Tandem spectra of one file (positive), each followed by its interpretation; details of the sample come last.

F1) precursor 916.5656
strong (>30%): 133.0854 [C6H13O3+ (piece *CCOCCOCCO)] 89.0591 [C4H9O2+ (piece *CCOCCO)]
medium (5-30%): 177.1116 [C8H17O4+ (piece *CCOCCOCCOCCO)] 131.0696 [C6H11O3+] 117.0903 [C6H13O2+] 107.0697 [C4H11O3+ (piece *OCCOCCO)] 87.0435 [C4H7O2+]
weak (<5%): 175.0961 [C8H15O4+] 151.0964 113.0594
What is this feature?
[M+NH4]+ of C40H82O21, probably OCCOCCOCCOCCOCCOCCOCCOCCOCCOCCOCCOCCOCCOCCOCCOCCOCCOCCOCCOCCO. Likely class: Organooxygen compounds. Estimated probability 0.77. Elutes at 296 s.
Possible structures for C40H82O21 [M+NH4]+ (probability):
  OCCOCCOCCOCCOCCOCCOCCOCCOCCOCCOCCOCCOCCOCCOCCOCCOCCOCCOCCOCCO 0.77
  none of these 0.23

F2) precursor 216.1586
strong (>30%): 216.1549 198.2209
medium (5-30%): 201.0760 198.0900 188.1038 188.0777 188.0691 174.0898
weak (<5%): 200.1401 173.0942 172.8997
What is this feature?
Ion formula probably C11H22NO3+. Elutes at 303 s.

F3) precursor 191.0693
strong (>30%): 191.0702 [C11H11O3+ precursor]
weak (<5%): 173.0953 173.0589 [C11H9O2+] 167.9762 163.1110 163.0748 [C10H11O2+] 159.0792 149.0956 149.0593 [C9H9O2+] 147.0796 [C10H11O+] 145.1004 145.0643 [C10H9O+] 135.0799 [C9H11O+] 131.0849 131.0487 [C9H7O+]
Identity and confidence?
Ion formula probably C11H11O3+. Estimated probability 0.82. Elutes at 318 s.

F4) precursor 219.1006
strong (>30%): 219.1004 [C13H15O3+ precursor]
medium (5-30%): 201.1263
weak (<5%): 204.0763 [C12H12O3+•] 201.0899 [C13H13O2+] 201.0538 191.1056 [C12H15O2+] 191.0695 [C11H11O3+] 187.0744 [C12H11O2+] 187.0387 177.1265 177.0899 [C11H13O2+] 177.0538 [C10H9O3+] 175.1109 [C12H15O+] 175.0745 [C11H11O2+] 173.1315 173.0954 [C12H13O+] 173.0589 [C11H9O2+] 163.1114 [C11H15O+] 163.0744 [C10H11O2+] 161.0954 [C11H13O+] 159.1162 159.0797 [C11H11O+] 151.0744 [C9H11O2+] 149.0588 [C9H9O2+] 145.1005 [C11H13+] 145.0641 [C10H9O+] 141.0901 123.0797 [C8H11O+]
Which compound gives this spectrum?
Composition C13H15O3+; not identified further. Estimated probability 0.99. Elutes at 328 s.

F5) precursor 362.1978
strong (>30%): 362.1940 [C17H32NO5S+ precursor] 298.2004 [C16H28NO4+]
medium (5-30%): 344.1870 [C17H30NO4S+] 344.1521 330.1001 280.1891 [C16H26NO3+] 278.1049 [C11H20NO5S+] 256.1319 192.0678 [C7H14NO3S+] 181.1217 [C11H17O2+] 137.0591 [C8H9O2+]
weak (<5%): 330.0633 307.2160 242.1557 240.1357 238.9613 226.1217 210.0785 [C7H16NO4S+] 172.1555 165.0548 161.0987 159.0227 155.8882 121.0642 [C8H9O+] 118.0488 [C4H8NO3+] 110.0594 [C6H8NO+] 92.8920 68.8823
Best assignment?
Ion formula probably C17H32NO5S+. A better scan would help confirm this. Estimated probability 0.79. Elutes at 328 s.

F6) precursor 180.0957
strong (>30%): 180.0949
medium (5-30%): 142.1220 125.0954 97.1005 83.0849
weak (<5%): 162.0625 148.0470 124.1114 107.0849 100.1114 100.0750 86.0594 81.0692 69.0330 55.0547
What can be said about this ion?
Ion C8H17ClNO+, likely [M+H]+ of C8H16ClNO; structure open. The selected precursor is its M+2 isotope peak. Estimated probability 0.72. Elutes at 345 s.

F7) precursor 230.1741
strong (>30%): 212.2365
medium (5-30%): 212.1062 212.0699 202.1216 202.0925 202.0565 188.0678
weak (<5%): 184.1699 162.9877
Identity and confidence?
Ion formula probably C12H24NO3+. A better scan would help confirm this. Elutes at 345 s.

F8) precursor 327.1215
strong (>30%): 327.1195 [C19H19O5+ precursor]
medium (5-30%): 309.1096 309.0739 299.1256 [C18H19O4+] 299.0894 [C17H15O5+] 295.0942 295.0577 285.1097 285.0748 [C16H13O5+] 283.0949 [C17H15O4+] 281.1153 [C18H17O3+] 281.0814 267.1000 [C17H15O3+] 267.0633 [C16H11O4+] 203.0698 [C12H11O3+] 189.0903 [C12H13O2+] 175.0748 [C11H11O2+] 137.0592 [C8H9O2+]
weak (<5%): 312.0955 297.1103 [C18H17O4+] 291.0969 277.0849 [C18H13O3+] 265.0837 253.0844 [C16H13O3+] 249.0903 [C17H13O2+] 239.1062 [C16H15O2+] 239.0714 151.0382 [C8H7O3+]
Annotation?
Composition C19H19O5+; not identified further. Estimated probability 1.00. Elutes at 350 s.

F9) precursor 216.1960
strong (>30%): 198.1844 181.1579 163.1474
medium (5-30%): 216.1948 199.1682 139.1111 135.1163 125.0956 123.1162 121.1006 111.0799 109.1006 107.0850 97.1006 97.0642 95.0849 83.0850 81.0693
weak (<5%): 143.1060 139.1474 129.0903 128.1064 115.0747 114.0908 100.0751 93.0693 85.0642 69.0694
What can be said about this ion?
Precursor loses H2O to 198.1844, H2O + NH3 to 181.1579. Small ions: 97.1006 C7H13+, 83.0850 C6H11+. Formula: undetermined. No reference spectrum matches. Elutes at 355 s.

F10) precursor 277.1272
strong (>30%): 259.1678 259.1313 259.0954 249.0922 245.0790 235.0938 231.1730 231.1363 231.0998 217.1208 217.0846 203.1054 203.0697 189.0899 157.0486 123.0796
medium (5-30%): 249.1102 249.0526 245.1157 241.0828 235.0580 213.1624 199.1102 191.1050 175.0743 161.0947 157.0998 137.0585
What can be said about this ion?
Ion formula probably C12H21O7+. A better scan would help confirm this. Elutes at 362 s.

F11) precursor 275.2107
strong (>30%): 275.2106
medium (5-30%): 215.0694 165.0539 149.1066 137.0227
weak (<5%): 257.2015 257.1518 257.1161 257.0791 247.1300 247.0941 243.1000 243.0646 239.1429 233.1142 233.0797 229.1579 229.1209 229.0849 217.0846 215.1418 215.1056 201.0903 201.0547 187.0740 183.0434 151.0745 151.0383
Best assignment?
Ion formula probably C17H27N2O+. A better scan would help confirm this. Elutes at 369 s.

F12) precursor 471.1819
strong (>30%): 471.1816 [C20H32NaO11+ precursor] 385.1454 [C16H26NaO9+] 367.1349 [C16H24NaO8+] 299.1090 [C12H20NaO7+] 281.0985 [C12H18NaO6+]
medium (5-30%): 397.1815 [C18H30NaO8+] 213.0726 [C8H14NaO5+] 195.0621 [C8H12NaO4+]
weak (<5%): 386.1471 368.1389 300.1129 282.1021
Annotation?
[M+Na]+ of C20H32O11, probably CC(O)CC(=O)OC(C)CC(=O)OC(C)CC(=O)OC(C)CC(=O)OC(C)CC(=O)O. Likely class: Carboxylic acids and derivatives. Estimated probability 0.78. Elutes at 379 s.
Possible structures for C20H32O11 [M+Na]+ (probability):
  CC(O)CC(=O)OC(C)CC(=O)OC(C)CC(=O)OC(C)CC(=O)OC(C)CC(=O)O 0.78
  none of these 0.22

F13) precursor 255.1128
strong (>30%): 255.1133 [C10H20N2NaO2S+ precursor]
medium (5-30%): 116.0524 [C5H10NS+] 100.0752 [C5H10NO+]
weak (<5%): 117.0561 101.0784 88.0211 [C3H6NS+] 72.0440 [C3H6NO+]
Annotation?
[M+Na]+ of C10H20N2O2S; best candidate, uncertain: diethylcarbamothioyl N,N-diethylcarbamate, CCN(CC)C(=O)OC(=S)N(CC)CC. Estimated probability 0.57. Elutes at 386 s.

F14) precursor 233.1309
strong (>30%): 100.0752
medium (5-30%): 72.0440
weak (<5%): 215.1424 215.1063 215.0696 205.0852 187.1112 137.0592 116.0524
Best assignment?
Small ions: 100.0752 C5H10NO+, 72.0440 C3H6NO+. Ranked ion formulas (unconfirmed): C10H21N2O2S+ 0.27. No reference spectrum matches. Elutes at 387 s.

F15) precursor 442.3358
strong (>30%): 175.1322 [C9H19O3+] 117.0903 [C6H13O2+] 59.0493 [C3H7O+]
medium (5-30%): 431.9931 233.1736 [C12H25O4+] 99.0797 [C6H11O+] 57.0337 [C3H5O+]
Annotation?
[M+NH4]+ of C21H44O8, probably PPG (7), CC(O)COC(C)COC(C)COC(C)COC(C)COC(C)COC(C)CO. Likely class: Organooxygen compounds. Estimated probability 0.85. Elutes at 388 s.
Possible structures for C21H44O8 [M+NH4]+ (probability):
  PPG (7), CC(O)COC(C)COC(C)COC(C)COC(C)COC(C)COC(C)CO 0.85
  CC(O)COCC(C)OCC(C)OCC(C)OCC(C)OCC(C)OCC(C)O 0.03
  none of these 0.12

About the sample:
Source given for the study: environmental samples
MS platform: LTQ Orbitrap Elite
This injection: setting: coastal air; site: Border Field; latitude and longitude as deposited: 32.54 N, 117.12 W; material: aerosol; method: LC-MS/MS positive mode, LTQ Orbitrap Elite
Study: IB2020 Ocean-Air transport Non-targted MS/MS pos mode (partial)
